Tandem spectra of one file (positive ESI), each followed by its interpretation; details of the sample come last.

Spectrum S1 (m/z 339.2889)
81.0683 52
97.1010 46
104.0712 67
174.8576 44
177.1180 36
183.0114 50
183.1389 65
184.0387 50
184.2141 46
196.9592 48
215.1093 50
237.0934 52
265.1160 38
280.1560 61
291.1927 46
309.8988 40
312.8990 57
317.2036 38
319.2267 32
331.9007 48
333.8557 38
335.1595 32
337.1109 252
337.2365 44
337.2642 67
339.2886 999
Fragments with one fitting formula: 104.0712 C4H10NO2+, 97.1010 C7H13+. It comes off at 9.9 min.

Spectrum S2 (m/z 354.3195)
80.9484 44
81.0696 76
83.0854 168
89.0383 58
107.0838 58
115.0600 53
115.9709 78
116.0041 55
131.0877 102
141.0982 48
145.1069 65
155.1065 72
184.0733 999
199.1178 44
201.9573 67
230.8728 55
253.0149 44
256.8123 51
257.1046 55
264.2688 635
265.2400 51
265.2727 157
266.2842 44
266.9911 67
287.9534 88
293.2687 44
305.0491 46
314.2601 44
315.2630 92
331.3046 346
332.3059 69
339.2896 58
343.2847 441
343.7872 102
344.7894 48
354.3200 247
Fragments with one fitting formula: 89.0383 C7H5+, 83.0854 C6H11+, 81.0696 C6H9+. It comes off at 9.8 min.

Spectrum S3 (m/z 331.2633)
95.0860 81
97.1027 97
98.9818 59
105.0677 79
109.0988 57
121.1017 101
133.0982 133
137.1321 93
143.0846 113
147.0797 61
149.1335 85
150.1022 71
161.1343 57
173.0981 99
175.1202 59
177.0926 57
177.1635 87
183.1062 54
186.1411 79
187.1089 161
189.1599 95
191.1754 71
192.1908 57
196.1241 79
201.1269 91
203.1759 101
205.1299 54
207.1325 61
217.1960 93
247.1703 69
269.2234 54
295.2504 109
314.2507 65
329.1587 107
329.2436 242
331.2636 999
Tentative composition C22H35O2+. It comes off at 9.9 min.

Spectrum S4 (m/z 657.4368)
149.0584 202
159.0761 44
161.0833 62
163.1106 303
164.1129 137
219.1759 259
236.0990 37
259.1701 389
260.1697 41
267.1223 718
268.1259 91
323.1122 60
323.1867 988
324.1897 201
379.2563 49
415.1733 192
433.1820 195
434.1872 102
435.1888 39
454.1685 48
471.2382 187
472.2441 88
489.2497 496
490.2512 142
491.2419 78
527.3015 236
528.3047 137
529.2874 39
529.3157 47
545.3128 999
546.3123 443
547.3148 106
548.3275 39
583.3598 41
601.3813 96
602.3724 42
[M+H]+ of C39H60O8; best candidate, uncertain: CC(C)(C)c1cc(CCC(=O)OCC(CO)(CO)COC(=O)CCc2cc(C(C)(C)C)c(O)c(C(C)(C)C)c2)cc(C(C)(C)C)c1O. A better scan would help confirm this. It comes off at 9.7 min.
Peaks:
  259.1701 C17H23O2+
  267.1223 C14H19O5+
  323.1122 C16H19O7+
  323.1867 C18H27O5+
  471.2382 C27H35O7+
  489.2497 C27H37O8+
  527.3015 C31H43O7+
  529.3157 C31H45O7+
  545.3128 C31H45O8+
Chance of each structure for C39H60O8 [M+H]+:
  CC(C)(C)c1cc(CCC(=O)OCC(CO)(CO)COC(=O)CCc2cc(C(C)(C)C)c(O)c(C(C)(C)C)c2)cc(C(C)(C)C)c1O 0.59
  CC(C)(C)c1cc(CCC(=O)OCC(C)(COC(=O)CCc2cc(C(C)(C)C)c(O)c(C(C)(C)C)c2)C(O)O)cc(C(C)(C)C)c1O 0.05
  none of these 0.36

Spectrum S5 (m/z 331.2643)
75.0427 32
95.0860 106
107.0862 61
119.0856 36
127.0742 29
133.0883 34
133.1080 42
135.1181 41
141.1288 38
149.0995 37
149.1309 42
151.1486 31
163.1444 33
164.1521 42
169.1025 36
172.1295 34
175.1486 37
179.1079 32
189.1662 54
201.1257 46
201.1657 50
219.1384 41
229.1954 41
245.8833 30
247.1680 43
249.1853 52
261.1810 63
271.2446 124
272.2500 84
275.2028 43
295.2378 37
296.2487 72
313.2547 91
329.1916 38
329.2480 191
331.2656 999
Precursor loses H2O to 313.2547, C4H8 to 275.2028. Fragments with one fitting formula: 151.1486 C11H19+, 119.0856 C9H11+, 107.0862 C8H11+, 95.0860 C7H11+. It comes off at 9.9 min.

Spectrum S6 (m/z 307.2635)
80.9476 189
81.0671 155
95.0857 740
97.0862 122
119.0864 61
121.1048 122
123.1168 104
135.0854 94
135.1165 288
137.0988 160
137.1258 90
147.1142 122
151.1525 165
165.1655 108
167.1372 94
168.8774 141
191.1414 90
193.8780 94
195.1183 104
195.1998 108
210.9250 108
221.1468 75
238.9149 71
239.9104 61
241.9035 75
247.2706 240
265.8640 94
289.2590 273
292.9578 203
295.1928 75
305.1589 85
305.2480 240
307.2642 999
Ion formula C20H35O2+; adduct and structure open. It comes off at 9.8 min.

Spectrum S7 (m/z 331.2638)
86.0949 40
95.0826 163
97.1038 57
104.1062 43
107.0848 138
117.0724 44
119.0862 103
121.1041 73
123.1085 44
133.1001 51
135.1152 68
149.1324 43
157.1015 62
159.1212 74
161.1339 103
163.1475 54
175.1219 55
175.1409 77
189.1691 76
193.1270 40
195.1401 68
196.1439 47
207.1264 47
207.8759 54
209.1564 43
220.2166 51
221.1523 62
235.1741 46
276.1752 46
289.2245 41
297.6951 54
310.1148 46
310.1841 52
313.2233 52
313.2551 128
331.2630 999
Fragments with one fitting formula: 157.1015 C12H13+, 149.1324 C11H17+, 119.0862 C9H11+. It comes off at 9.7 min.

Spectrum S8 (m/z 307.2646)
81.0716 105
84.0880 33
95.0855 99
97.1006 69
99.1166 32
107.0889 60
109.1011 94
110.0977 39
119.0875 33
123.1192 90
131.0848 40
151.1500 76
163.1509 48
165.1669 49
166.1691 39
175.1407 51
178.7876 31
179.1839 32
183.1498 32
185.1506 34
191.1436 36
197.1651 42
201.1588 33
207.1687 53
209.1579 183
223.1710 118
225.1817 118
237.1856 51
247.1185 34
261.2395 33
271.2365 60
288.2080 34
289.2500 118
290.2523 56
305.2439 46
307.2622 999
Ion formula C20H35O2+; adduct and structure open. It comes off at 9.8 min.

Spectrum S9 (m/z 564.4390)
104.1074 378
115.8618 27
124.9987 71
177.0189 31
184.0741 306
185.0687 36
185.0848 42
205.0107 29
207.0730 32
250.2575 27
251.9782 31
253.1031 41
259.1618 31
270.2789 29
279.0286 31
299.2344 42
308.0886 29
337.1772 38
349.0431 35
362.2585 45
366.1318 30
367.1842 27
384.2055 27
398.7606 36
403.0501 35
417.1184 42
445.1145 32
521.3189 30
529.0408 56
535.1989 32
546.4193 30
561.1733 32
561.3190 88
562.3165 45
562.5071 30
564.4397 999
Probably LPC O-22:1, C30H62NO6P, as [M+H]+. It comes off at 9.7 min.
Peaks:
  104.1074 C5H14NO+
  184.0741 C5H15NO4P+
  270.2789 C17H36NO+
  337.1772 C15H30O6P+
  564.4397 C30H63NO6P+ precursor

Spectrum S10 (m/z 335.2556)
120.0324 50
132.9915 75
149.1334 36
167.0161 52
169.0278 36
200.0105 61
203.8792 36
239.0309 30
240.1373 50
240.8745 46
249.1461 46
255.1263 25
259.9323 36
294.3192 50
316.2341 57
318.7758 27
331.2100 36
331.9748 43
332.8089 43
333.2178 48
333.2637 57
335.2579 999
Tentative composition C19H36NaO3+. Another ion of the same compound would help confirm this. It comes off at 9.8 min.

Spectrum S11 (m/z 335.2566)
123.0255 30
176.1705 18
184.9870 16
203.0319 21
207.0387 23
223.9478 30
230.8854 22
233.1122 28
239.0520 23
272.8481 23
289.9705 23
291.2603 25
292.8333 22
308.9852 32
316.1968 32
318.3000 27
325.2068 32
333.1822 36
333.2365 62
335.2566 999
Tentative composition C19H36NaO3+. Another ion of the same compound would help confirm this. It comes off at 9.8 min.

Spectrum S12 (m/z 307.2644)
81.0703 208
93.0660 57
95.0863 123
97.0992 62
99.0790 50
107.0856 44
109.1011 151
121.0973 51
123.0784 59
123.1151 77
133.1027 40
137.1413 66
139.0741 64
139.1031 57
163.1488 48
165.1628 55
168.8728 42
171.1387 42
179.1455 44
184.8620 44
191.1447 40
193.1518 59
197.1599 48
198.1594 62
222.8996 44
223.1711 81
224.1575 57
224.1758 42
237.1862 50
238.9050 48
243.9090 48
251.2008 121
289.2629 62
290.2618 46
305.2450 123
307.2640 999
Ion formula C20H35O2+; adduct and structure open. It comes off at 9.8 min.

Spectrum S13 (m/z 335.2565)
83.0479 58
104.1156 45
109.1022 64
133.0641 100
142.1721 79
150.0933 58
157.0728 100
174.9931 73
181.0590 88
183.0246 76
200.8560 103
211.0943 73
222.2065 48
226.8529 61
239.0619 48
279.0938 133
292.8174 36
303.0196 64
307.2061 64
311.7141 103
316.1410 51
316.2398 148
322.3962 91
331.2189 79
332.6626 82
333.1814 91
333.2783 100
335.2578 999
Tentative composition C19H36NaO3+. Another ion of the same compound would help confirm this. It comes off at 9.7 min.

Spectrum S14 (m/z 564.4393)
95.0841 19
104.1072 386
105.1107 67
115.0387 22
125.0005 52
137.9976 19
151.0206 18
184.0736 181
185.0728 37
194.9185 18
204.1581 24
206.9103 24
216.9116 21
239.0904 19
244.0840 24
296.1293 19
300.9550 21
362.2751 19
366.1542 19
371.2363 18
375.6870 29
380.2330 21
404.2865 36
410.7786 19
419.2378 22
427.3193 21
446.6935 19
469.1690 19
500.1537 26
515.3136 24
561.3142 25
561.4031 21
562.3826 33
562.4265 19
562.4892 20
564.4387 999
Probably LPC O-22:1, C30H62NO6P, as [M+H]+. It comes off at 9.7 min.
Peaks:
  104.1072 C5H14NO+
  115.0387 C5H7O3+
  125.0005 C2H6O4P+
  184.0736 C5H15NO4P+
  427.3193 C21H48O6P+
  564.4387 C30H63NO6P+ precursor

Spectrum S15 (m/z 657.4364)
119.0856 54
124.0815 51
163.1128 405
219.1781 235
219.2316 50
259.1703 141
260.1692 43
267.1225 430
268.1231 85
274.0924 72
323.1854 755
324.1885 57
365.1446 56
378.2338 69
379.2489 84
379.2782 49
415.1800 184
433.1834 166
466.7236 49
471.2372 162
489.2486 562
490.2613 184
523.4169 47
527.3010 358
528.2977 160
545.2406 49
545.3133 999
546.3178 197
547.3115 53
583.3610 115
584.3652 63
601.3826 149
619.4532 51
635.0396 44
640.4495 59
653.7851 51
Tentatively CC(C)(C)c1cc(CCC(=O)OCC(CO)(CO)COC(=O)CCc2cc(C(C)(C)C)c(O)c(C(C)(C)C)c2)cc(C(C)(C)C)c1O or a related isomer (C39H60O8, [M+H]+). It comes off at 9.7 min.
Peaks:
  119.0856 C9H11+
  163.1128 C11H15O+
  259.1703 C17H23O2+
  267.1225 C14H19O5+
  323.1854 C18H27O5+
  379.2489 C22H35O5+
  471.2372 C27H35O7+
  489.2486 C27H37O8+
  523.4169 C35H55O3+
  527.3010 C31H43O7+
  545.3133 C31H45O8+
Chance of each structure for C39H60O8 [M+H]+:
  CC(C)(C)c1cc(CCC(=O)OCC(CO)(CO)COC(=O)CCc2cc(C(C)(C)C)c(O)c(C(C)(C)C)c2)cc(C(C)(C)C)c1O 0.35
  CC(C)(C)c1cc(CCC(=O)OCC(C)(COC(=O)CCc2cc(C(C)(C)C)c(O)c(C(C)(C)C)c2)C(O)O)cc(C(C)(C)C)c1O 0.04
  none of these 0.61

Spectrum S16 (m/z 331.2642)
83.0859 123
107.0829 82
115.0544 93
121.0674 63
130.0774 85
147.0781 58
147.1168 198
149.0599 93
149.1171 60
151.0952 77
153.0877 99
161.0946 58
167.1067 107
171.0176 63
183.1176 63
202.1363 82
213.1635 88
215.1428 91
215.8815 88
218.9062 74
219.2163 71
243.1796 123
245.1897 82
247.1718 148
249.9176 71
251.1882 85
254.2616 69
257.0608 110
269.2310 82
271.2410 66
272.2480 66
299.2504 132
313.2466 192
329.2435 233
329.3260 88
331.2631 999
Tentative composition C22H35O2+. It comes off at 9.8 min.

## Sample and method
Organism or sample type: Mus musculus
MS platform: Bruker impact HD (Q-TOF)
Material: maternal small intestine
Time: embryonic day 17.5
Dataset: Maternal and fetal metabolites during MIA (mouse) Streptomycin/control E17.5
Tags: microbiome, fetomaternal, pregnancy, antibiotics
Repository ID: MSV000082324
